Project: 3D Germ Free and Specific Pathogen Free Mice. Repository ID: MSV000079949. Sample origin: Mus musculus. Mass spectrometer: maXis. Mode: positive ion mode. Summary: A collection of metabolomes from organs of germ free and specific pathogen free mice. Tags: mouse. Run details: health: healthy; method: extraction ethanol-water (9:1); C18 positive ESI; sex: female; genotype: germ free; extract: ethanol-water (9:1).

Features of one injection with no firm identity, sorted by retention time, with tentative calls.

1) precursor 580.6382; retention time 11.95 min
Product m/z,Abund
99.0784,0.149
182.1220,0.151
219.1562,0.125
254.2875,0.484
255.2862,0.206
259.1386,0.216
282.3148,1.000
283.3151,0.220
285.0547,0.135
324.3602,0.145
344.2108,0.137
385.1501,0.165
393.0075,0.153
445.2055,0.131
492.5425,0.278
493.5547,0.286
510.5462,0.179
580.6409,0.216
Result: Best ion formula, uncertain: C39H82NO+. Some main peaks are unassigned, so the spectrum may be mixed.

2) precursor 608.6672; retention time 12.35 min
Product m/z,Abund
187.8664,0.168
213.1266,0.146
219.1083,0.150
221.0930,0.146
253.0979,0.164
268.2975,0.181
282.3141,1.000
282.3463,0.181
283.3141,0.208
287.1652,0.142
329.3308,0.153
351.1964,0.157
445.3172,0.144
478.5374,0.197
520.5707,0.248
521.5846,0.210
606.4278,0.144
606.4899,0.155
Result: Best ion formula, uncertain: C41H86NO+. A better scan would help confirm this. Some main peaks are unassigned, so the spectrum may be mixed.

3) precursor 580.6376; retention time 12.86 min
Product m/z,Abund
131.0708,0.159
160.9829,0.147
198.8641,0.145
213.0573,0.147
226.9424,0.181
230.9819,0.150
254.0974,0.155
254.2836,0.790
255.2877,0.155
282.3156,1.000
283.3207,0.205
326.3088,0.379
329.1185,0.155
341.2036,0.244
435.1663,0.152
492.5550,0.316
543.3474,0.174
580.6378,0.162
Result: Best ion formula, uncertain: C39H82NO+. A better scan would help confirm this.

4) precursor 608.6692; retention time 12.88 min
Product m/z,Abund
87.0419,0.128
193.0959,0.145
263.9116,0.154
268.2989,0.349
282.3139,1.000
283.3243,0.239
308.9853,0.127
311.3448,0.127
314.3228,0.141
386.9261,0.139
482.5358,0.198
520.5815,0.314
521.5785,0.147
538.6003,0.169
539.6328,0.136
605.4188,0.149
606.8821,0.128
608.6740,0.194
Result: Best ion formula, uncertain: C41H86NO+. Some main peaks are unassigned, so the spectrum may be mixed.

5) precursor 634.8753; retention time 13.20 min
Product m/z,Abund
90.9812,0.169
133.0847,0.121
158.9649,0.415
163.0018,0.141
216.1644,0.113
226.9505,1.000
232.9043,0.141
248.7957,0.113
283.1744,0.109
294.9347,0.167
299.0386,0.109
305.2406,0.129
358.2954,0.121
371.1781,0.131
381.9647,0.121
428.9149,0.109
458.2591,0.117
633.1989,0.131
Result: Reads as inorganic or metal-containing ion. A better scan would help confirm this. (p = 0.78)
